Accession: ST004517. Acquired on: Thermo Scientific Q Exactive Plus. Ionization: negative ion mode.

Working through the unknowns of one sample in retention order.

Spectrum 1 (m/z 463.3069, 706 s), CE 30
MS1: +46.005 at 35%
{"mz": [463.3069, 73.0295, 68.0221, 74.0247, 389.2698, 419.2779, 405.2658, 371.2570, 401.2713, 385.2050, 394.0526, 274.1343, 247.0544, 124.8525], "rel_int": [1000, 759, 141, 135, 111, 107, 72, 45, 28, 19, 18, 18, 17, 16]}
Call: Tentative composition C27H43O6-. Another ion of the same compound would help confirm this. (p = 0.63).
Peak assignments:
  73.0295: C3H5O2-
  389.2698: C24H37O4- (C3H6O2 lost)
  463.3069: C27H43O6- precursor

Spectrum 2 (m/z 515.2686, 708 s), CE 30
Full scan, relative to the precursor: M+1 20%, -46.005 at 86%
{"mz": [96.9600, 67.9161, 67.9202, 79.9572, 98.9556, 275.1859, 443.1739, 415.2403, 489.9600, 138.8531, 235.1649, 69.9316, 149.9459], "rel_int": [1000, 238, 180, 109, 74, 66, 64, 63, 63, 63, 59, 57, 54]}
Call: Formula candidates: C26H43O8S- (41% of fragment height). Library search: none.

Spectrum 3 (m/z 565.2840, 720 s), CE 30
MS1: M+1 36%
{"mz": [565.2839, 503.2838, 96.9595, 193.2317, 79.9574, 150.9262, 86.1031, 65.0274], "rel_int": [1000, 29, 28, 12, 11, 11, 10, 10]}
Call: Tentative composition C30H45O8S-. (p = 0.51).
Peak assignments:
  96.9595: HO4S-
  503.2838: C29H43O5S- (CH2O3 lost)
  565.2839: C30H45O8S- precursor

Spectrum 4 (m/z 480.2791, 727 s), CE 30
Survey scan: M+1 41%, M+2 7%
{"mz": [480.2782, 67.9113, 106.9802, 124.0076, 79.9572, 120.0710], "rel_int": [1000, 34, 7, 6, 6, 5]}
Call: Tentative composition C26H42NO5S-.

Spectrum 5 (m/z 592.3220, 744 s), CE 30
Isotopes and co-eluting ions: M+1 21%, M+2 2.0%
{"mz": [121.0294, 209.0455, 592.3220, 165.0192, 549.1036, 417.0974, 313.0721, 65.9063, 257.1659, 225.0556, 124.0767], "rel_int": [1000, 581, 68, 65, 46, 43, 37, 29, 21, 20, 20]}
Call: Ion C33H43N4O6-, likely [M-H]- of C33H44N4O6; structure open. The selected precursor is its M+1 isotope peak. (p = 0.92)

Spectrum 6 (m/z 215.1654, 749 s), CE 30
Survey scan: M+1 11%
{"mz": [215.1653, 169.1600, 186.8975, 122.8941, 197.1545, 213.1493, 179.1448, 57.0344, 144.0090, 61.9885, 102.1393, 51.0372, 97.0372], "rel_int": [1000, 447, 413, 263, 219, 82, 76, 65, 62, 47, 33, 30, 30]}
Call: Ion formula C12H23O3-; adduct and structure open.

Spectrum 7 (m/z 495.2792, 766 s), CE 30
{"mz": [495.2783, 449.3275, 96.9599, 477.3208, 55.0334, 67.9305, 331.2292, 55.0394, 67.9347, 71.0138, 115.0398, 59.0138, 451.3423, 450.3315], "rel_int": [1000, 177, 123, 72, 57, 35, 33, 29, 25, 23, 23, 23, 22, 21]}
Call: Tentative composition C27H43O6S-. Another ion of the same compound would help confirm this. The spectrum may be mixed.

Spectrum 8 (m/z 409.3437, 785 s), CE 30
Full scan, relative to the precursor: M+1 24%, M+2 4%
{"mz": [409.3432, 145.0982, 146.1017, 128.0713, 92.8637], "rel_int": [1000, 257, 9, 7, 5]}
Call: Ion C24H45N2O3-, likely [M-H]- of C24H46N2O3; structure open. Class: Carboxylic acids and derivatives. (p = 0.85).
Peak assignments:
  145.0982: C6H13N2O2-
  409.3432: C24H45N2O3- precursor

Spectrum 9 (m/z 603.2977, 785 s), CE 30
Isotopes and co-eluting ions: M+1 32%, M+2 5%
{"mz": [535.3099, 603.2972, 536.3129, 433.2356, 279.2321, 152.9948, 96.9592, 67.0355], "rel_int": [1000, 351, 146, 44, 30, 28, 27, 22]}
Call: Formula candidates: C27H48N4O7PS- (78% of fragment height). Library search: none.

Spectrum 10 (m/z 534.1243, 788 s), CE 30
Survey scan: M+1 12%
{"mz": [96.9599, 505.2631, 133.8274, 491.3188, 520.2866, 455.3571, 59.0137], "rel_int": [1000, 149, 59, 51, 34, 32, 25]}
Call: Formula candidates: C28H24NO8S- (46% of fragment height). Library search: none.

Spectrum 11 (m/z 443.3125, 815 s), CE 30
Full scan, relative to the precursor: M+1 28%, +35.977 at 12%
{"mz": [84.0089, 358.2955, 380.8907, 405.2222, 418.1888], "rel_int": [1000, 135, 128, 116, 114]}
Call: Formula candidates: C23H43N2O6- (57% of fragment height). The first would be C23H44N2O6 as [M-H]-. Under C23H43N2O6-: peaks explained: 358.2955 C20H40NO4-, 84.0089 C3H2NO2-. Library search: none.

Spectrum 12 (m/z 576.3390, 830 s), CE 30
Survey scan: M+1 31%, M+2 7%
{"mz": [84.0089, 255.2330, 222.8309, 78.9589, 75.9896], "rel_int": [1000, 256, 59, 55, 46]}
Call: Formula candidates: C28H50NO11- (69% of fragment height). Under C28H50NO11-: peaks explained: 255.2330 C16H31O2-, 84.0089 C3H2NO2-. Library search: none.

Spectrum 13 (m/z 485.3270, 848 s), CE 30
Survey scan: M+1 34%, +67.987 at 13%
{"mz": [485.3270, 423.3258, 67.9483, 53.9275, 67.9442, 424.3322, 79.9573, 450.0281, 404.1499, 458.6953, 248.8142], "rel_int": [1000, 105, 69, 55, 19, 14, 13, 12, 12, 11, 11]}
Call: Tentative composition C30H45O5-.

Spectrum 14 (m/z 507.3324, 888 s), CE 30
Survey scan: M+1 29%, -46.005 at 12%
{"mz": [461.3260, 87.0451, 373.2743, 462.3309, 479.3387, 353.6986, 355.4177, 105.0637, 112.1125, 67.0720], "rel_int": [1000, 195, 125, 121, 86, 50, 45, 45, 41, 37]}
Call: Tentative composition C29H47O7-. (p = 0.87).
Peak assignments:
  87.0451: C4H7O2-
  373.2743: C24H37O3- (C5H10O4 lost)
  461.3260: C28H45O5- (CH2O2 lost)
  479.3387: C28H47O6- (CO lost)

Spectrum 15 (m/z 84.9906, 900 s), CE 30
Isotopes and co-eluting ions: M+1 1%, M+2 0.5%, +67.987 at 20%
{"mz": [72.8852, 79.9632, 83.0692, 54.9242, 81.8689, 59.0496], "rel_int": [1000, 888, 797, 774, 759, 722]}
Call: Likely inorganic or metal-containing ion. (p = 0.65)
